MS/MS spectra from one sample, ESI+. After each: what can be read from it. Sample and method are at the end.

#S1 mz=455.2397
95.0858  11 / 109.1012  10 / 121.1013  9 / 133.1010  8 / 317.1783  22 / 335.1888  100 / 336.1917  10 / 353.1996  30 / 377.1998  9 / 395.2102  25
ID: Fragments with one fitting formula: 109.1012 C8H13+, 95.0858 C7H11+. Formula: undetermined. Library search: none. Elutes at 4.9 min.

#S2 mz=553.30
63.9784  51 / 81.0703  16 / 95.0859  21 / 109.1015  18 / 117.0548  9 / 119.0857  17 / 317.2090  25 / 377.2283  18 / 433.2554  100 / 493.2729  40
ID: Fragments with one fitting formula: 119.0857 C9H11+, 117.0548 C5H9O3+, 109.1015 C8H13+, 95.0859 C7H11+, 81.0703 C6H9+. Formula: undetermined. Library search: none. Elutes at 5.3 min.

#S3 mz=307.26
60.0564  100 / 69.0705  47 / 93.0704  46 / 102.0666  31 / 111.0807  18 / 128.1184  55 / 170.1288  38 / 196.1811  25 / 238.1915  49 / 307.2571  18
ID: Fragments with one fitting formula: 128.1184 C6H14N3+, 102.0666 C3H8N3O+, 93.0704 C7H9+, 69.0705 C5H9+. Formula: undetermined. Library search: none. Elutes at 5.2 min.

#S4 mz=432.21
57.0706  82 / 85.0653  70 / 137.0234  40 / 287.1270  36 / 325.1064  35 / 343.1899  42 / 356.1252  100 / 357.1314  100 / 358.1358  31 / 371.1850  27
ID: C24H31O7+; most likely C24H30O7 as [M+H]+. No structure assigned. What was isolated is the M+1 isotope of that ion. Estimated probability 0.83. Elutes at 5.0 min.

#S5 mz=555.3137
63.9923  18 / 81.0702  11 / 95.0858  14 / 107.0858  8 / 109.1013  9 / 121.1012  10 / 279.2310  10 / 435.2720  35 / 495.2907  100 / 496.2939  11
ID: Fragments with one fitting formula: 109.1013 C8H13+, 107.0858 C8H11+, 95.0858 C7H11+, 81.0702 C6H9+. Formula: undetermined. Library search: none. Elutes at 5.3 min.

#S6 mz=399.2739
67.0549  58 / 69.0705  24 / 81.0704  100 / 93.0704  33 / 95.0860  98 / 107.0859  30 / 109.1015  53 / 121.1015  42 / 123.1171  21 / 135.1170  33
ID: Fragments with one fitting formula: 109.1015 C8H13+, 107.0859 C8H11+, 95.0860 C7H11+, 93.0704 C7H9+, 81.0704 C6H9+, 69.0705 C5H9+, 67.0549 C5H7+. Formula: undetermined. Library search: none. Elutes at 5.6 min.

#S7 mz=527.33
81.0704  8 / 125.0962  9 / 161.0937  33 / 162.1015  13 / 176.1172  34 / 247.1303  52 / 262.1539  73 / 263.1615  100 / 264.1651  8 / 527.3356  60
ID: Fragments with one fitting formula: 125.0962 C8H13O+, 81.0704 C6H9+. Formula: undetermined. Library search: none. Elutes at 5.4 min.

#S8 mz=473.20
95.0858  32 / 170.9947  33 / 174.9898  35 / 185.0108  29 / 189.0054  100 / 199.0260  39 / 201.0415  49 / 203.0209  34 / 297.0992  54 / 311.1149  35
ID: Fragments with one fitting formula: 95.0858 C7H11+. Formula: undetermined. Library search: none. Elutes at 5.0 min.

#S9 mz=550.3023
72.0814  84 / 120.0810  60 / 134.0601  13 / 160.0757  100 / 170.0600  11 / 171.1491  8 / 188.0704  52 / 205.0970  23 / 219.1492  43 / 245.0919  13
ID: Fragments with one fitting formula: 120.0810 C8H10N+, 72.0814 C4H10N+. Commonly read as 120.0810 (phenylalanine immonium), though other structures fit. Formula: undetermined. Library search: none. Elutes at 5.2 min.

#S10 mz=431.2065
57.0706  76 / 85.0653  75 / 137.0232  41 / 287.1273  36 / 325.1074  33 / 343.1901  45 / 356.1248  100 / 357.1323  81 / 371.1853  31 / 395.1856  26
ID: Fragments with one fitting formula: 85.0653 C5H9O+, 57.0706 C4H9+. Formula: undetermined. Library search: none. Elutes at 5.0 min.

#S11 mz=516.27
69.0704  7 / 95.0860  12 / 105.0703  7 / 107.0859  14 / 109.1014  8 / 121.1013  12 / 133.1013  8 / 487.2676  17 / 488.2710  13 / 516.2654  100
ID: Fragments with one fitting formula: 109.1014 C8H13+, 107.0859 C8H11+, 105.0703 C8H9+, 95.0860 C7H11+, 69.0704 C5H9+. Formula: undetermined. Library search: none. Elutes at 5.0 min.

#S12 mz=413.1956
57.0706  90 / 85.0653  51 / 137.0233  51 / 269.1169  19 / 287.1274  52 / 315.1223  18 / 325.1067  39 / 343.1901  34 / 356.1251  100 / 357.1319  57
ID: Fragments with one fitting formula: 85.0653 C5H9O+, 57.0706 C4H9+. Formula: undetermined. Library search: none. Elutes at 5.0 min.

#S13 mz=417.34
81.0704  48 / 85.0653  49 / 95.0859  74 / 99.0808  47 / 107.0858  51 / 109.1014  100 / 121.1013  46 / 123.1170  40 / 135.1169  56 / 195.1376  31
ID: Fragments with one fitting formula: 109.1014 C8H13+, 107.0858 C8H11+, 99.0808 C6H11O+, 95.0859 C7H11+, 85.0653 C5H9O+, 81.0704 C6H9+. Formula: undetermined. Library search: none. Elutes at 5.3 min.

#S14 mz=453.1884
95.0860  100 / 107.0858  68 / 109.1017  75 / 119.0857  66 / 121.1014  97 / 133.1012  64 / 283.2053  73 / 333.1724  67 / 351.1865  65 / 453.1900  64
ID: Fragments with one fitting formula: 119.0857 C9H11+, 109.1017 C8H13+, 107.0858 C8H11+, 95.0860 C7H11+. Formula: undetermined. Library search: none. Elutes at 5.1 min.

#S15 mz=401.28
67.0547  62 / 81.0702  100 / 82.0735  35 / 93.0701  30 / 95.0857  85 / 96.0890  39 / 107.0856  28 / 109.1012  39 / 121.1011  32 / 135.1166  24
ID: Fragments with one fitting formula: 109.1012 C8H13+, 107.0856 C8H11+, 95.0857 C7H11+, 93.0701 C7H9+, 81.0702 C6H9+, 67.0547 C5H7+. Formula: undetermined. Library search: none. Elutes at 5.0 min.

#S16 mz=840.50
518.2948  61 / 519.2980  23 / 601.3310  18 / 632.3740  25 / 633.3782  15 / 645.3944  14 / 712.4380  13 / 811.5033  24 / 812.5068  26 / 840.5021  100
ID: Formula: undetermined. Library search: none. Elutes at 5.0 min.

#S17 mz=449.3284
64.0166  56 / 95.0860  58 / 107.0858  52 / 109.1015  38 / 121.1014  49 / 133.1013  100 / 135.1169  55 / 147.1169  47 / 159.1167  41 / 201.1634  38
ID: Fragments with one fitting formula: 109.1015 C8H13+, 107.0858 C8H11+, 95.0860 C7H11+. Formula: undetermined. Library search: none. Elutes at 5.3 min.

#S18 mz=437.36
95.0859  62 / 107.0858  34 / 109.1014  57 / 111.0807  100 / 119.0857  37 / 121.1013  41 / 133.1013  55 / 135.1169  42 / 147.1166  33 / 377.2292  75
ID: Fragments with one fitting formula: 119.0857 C9H11+, 111.0807 C7H11O+, 109.1014 C8H13+, 107.0858 C8H11+, 95.0859 C7H11+. Formula: undetermined. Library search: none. Elutes at 5.1 min.

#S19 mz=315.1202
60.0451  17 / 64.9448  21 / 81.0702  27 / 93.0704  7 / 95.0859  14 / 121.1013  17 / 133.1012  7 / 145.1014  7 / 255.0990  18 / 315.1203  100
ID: Fragments with one fitting formula: 95.0859 C7H11+, 93.0704 C7H9+, 81.0702 C6H9+, 60.0451 C2H6NO+. Formula: undetermined. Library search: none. Elutes at 5.1 min.

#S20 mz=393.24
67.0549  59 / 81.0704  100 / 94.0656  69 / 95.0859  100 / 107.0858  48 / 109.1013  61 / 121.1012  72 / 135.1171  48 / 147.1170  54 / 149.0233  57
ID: Fragments with one fitting formula: 109.1013 C8H13+, 107.0858 C8H11+, 95.0859 C7H11+, 94.0656 C6H8N+, 81.0704 C6H9+, 67.0549 C5H7+. Formula: undetermined. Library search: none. Elutes at 5.5 min.

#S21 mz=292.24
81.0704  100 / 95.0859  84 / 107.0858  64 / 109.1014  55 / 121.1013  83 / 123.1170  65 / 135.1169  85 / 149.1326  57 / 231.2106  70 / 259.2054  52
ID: Fragments with one fitting formula: 109.1014 C8H13+, 107.0858 C8H11+, 95.0859 C7H11+, 81.0704 C6H9+. Formula: undetermined. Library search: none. Elutes at 5.2 min.

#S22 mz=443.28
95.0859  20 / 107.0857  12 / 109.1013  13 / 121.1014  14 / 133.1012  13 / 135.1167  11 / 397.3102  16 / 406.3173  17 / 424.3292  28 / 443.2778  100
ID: Fragments with one fitting formula: 109.1013 C8H13+, 107.0857 C8H11+, 95.0859 C7H11+. Formula: undetermined. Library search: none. Elutes at 5.4 min.

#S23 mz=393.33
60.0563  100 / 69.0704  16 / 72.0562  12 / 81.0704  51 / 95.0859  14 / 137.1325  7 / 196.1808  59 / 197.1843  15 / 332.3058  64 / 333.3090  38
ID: Fragments with one fitting formula: 137.1325 C10H17+, 95.0859 C7H11+, 81.0704 C6H9+, 69.0704 C5H9+. Formula: undetermined. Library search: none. Elutes at 5.1 min.

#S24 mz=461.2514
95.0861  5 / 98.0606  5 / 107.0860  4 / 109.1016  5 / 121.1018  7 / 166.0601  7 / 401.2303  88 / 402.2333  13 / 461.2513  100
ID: Fragments with one fitting formula: 109.1016 C8H13+, 98.0606 C5H8NO+, 95.0861 C7H11+. Formula: undetermined. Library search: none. Elutes at 5.2 min.

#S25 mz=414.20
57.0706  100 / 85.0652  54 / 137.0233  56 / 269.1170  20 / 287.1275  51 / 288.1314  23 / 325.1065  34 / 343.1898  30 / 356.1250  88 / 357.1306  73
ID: Tentative composition C24H29O6+. What was isolated is the M+1 isotope of that ion. Estimated probability 0.80. Elutes at 5.0 min.

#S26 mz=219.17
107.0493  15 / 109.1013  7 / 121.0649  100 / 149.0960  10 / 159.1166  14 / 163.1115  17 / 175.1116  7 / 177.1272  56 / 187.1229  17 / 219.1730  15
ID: Formula: undetermined. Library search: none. Elutes at 5.1 min.

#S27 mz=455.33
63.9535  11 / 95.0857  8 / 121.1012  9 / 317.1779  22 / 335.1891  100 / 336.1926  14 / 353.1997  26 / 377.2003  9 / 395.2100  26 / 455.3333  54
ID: Fragments with one fitting formula: 95.0857 C7H11+. Formula: undetermined. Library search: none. Elutes at 4.9 min.

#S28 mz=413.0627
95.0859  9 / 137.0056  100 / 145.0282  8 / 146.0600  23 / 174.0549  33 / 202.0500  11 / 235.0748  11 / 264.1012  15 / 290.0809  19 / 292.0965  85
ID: Fragments with one fitting formula: 95.0859 C7H11+. Formula: undetermined. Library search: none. Elutes at 5.3 min.

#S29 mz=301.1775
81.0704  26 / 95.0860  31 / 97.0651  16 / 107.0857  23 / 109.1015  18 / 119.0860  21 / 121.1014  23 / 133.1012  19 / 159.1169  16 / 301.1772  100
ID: Fragments with one fitting formula: 119.0860 C9H11+, 109.1015 C8H13+, 107.0857 C8H11+, 97.0651 C6H9O+, 95.0860 C7H11+, 81.0704 C6H9+. Formula: undetermined. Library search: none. Elutes at 5.6 min.

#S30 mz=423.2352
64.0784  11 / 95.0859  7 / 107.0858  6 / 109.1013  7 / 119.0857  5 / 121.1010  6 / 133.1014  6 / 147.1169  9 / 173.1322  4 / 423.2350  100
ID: Fragments with one fitting formula: 173.1322 C13H17+, 119.0857 C9H11+, 109.1013 C8H13+, 107.0858 C8H11+, 95.0859 C7H11+. Formula: undetermined. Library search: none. Elutes at 5.3 min.

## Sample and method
Source: Euphorbiaceae
Mass spectrometer: Q-Exactive Plus
Preparation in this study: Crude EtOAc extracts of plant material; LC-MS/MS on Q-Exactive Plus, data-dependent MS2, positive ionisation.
Method: Q-Exactive Plus, ddMS2, positive mode
Setting: New Caledonia
Material: plant crude extract
Extract: ethyl acetate
Dataset: New Caledonian Euphorbiaceae part2
MassIVE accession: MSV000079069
